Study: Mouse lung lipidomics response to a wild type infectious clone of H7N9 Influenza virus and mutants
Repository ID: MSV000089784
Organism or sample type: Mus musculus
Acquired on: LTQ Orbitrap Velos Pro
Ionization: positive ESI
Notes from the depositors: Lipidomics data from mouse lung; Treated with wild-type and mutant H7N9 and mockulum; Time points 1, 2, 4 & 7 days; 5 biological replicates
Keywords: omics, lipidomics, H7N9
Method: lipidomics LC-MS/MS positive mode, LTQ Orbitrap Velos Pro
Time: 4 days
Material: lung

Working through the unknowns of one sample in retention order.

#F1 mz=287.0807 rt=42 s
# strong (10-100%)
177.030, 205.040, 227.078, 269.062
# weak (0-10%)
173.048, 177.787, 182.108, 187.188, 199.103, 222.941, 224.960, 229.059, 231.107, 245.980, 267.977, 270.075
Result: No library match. Ranked ion formulas (unconfirmed): C10H15N4O4S+ (46% of fragment height).

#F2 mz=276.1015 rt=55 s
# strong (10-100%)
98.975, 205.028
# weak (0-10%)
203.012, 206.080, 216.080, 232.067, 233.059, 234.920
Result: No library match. Ranked ion formulas (unconfirmed): C10H18N3O4S+ (61% of fragment height).

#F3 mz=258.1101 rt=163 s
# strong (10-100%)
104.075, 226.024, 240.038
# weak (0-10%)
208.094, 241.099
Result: Tentative composition C8H21NO6P+. Estimated probability 0.63.

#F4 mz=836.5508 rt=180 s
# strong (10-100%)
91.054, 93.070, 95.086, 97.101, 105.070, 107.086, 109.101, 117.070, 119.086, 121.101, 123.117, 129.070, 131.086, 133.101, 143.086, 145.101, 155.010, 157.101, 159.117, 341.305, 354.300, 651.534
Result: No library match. No formula scored well. Small ions: 159.117 C12H15+, 157.101 C12H13+, 145.101 C11H13+, 143.086 C11H11+, 133.101 C10H13+, 131.086 C10H11+, 129.070 C10H9+, 123.117 C9H15+, 121.101 C9H13+, 119.086 C9H11+, 117.070 C9H9+, 109.101 C8H13+, 107.086 C8H11+, 105.070 C8H9+, 97.101 C7H13+, 95.086 C7H11+, 93.070 C7H9+, 91.054 C7H7+. Possible markers: 91.054 (benzyl or tropylium).

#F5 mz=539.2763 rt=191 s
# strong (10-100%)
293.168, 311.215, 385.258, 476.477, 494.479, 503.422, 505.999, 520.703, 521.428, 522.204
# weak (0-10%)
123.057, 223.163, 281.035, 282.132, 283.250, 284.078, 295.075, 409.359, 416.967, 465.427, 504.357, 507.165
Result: Tentative composition C28H44O8P+. Another ion of the same compound would help confirm this. Some main peaks are unassigned, so the spectrum may be mixed.

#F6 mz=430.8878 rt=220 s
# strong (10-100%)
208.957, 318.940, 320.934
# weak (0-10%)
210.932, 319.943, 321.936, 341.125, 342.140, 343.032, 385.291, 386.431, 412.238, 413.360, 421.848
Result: Reads as inorganic or metal-containing ion. A better scan would help confirm this. Estimated probability 0.78.

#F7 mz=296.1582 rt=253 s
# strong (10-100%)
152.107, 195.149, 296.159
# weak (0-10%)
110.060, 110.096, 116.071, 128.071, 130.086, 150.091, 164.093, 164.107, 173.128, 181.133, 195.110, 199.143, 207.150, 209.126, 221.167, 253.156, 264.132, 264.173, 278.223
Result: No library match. No formula scored well. Losses from the precursor: CH4O to 264.132. Small ions: 173.128 C8H17N2O2+, 152.107 C9H14NO+, 128.071 C6H10NO2+, 116.071 C5H10NO2+.

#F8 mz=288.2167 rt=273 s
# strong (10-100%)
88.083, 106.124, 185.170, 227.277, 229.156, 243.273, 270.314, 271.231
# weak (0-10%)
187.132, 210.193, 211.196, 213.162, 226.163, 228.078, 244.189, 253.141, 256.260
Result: Tentative composition C15H30NO4+. Some main peaks are unassigned, so the spectrum may be mixed.

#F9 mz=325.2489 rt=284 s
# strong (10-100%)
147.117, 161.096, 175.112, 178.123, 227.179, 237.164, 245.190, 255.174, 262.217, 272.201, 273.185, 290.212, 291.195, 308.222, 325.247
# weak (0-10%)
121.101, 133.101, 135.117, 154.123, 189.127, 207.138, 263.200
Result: Tentative composition C18H33N2O3+. This spectrum alone may not be enough to confirm it. Estimated probability 0.63.
Assigned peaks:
m/z 325.247 C18H33N2O3+ precursor
m/z 308.222 C18H30NO3+ (NH3 lost)
m/z 290.212 C18H28NO2+ (H2O + NH3 lost)
m/z 272.201 C18H26NO+ (2 H2O + NH3 lost)
m/z 263.200 C17H27O2+ (CH6N2O lost)
m/z 262.217 C17H28NO+ (CH5NO2 lost)
m/z 245.190 C17H25O+ (CH8N2O2 lost)
m/z 227.179 C17H23+ (CH10N2O3 lost)
m/z 207.138 C13H19O2+ (C5H14N2O lost)
m/z 178.123 C11H16NO+ (C7H17NO2 lost)
m/z 175.112 C12H15O+ (C6H18N2O2 lost)
m/z 161.096 C11H13O+ (C7H20N2O2 lost)
m/z 154.123 C9H16NO+ (C9H17NO2 lost)
m/z 147.117 C11H15+ (C7H18N2O3 lost)
m/z 135.117 C10H15+ (C8H18N2O3 lost)
m/z 133.101 C10H13+ (C8H20N2O3 lost)
m/z 121.101 C9H13+

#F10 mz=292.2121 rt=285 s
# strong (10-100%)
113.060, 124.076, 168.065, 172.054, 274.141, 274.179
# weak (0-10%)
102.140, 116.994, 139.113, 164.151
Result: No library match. Ranked ion formulas (unconfirmed): C14H30NO5+ (39% of fragment height).

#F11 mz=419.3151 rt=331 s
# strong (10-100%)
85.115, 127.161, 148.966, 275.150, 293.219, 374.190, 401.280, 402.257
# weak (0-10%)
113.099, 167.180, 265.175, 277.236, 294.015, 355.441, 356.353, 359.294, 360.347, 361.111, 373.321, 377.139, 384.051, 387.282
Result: Tentative composition C26H43O4+. Some main peaks are unassigned, so the spectrum may be mixed.

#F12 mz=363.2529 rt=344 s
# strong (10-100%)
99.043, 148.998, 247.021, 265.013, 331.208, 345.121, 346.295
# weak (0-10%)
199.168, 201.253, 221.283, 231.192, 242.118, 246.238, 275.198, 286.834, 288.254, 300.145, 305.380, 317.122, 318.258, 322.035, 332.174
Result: Tentative composition C22H35O4+. Some main peaks are unassigned, so the spectrum may be mixed.

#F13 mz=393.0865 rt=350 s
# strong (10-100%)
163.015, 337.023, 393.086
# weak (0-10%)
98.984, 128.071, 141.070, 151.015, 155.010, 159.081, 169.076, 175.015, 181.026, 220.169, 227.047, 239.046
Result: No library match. No formula scored well. Losses from the precursor: C4H8 to 337.023. Small ions: 141.070 C11H9+, 128.071 C6H10NO2+.

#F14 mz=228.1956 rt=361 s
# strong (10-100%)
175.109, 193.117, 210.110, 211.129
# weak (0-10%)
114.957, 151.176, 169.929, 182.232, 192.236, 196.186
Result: Composition C13H26NO2+; not identified further. A better scan would help confirm this. Some main peaks are unassigned, so the spectrum may be mixed.

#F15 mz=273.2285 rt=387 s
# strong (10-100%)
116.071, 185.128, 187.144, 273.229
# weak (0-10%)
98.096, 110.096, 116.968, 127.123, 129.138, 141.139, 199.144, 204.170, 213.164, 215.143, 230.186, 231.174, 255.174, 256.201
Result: Likely formula C13H28N4O2 ([M+H]+, ion C13H29N4O2+). Estimated probability 0.70.
Assigned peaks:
m/z 273.229 C13H29N4O2+ precursor
m/z 230.186 C11H24N3O2+ (C2H5N lost)
m/z 187.144 C9H19N2O2+ (C4H10N2 lost)
m/z 185.128 C9H17N2O2+ (C4H12N2 lost)
m/z 141.139 C8H17N2+ (C5H12N2O2 lost)
m/z 127.123 C7H15N2+ (C6H14N2O2 lost)
m/z 116.071 C5H10NO2+ (C8H19N3 lost)

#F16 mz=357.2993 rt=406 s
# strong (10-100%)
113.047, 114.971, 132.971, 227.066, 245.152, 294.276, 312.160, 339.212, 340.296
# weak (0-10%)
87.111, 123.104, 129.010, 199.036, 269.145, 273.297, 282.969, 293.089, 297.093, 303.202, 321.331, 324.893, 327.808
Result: Tentative composition C21H41O4+. Some main peaks are unassigned, so the spectrum may be mixed.

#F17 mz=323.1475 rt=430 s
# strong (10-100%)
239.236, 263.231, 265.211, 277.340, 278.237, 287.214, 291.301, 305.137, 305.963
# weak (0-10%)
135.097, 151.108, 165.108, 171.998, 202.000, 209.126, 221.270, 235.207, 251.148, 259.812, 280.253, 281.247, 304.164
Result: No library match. No formula scored well. Losses from the precursor: H2O to 305.137. Small ions: 151.108 C5H15N2O3+.

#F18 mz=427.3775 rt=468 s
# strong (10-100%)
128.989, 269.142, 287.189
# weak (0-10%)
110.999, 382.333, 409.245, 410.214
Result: Composition C26H51O4+; not identified further. A better scan would help confirm this. Some main peaks are unassigned, so the spectrum may be mixed.

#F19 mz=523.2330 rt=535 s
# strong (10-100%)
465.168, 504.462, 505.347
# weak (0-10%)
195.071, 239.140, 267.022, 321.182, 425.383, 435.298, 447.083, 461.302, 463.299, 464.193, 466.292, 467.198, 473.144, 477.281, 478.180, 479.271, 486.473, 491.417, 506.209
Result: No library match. Ranked ion formulas (unconfirmed): C31H31N4O4+ (30% of fragment height).

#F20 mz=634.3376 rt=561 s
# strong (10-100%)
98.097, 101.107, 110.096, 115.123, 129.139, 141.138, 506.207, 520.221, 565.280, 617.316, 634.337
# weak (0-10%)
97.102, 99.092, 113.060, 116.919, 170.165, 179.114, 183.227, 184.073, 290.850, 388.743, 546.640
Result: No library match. No formula scored well. Small ions: 170.165 C9H20N3+, 141.138 C8H17N2+, 129.139 C7H17N2+, 115.123 C6H15N2+, 113.060 C6H9O2+, 110.096 C7H12N+, 101.107 C5H13N2+, 99.092 C5H11N2+, 98.097 C6H12N+.

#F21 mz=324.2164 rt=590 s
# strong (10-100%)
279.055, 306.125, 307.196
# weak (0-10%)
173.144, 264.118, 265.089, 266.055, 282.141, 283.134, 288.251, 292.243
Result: Tentative composition C18H30NO4+. Some main peaks are unassigned, so the spectrum may be mixed.

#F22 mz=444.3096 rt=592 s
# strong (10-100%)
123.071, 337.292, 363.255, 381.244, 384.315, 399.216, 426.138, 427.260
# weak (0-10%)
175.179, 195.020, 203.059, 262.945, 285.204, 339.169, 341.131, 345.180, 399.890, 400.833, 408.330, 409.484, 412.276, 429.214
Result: Tentative composition C27H42NO4+. Some main peaks are unassigned, so the spectrum may be mixed.
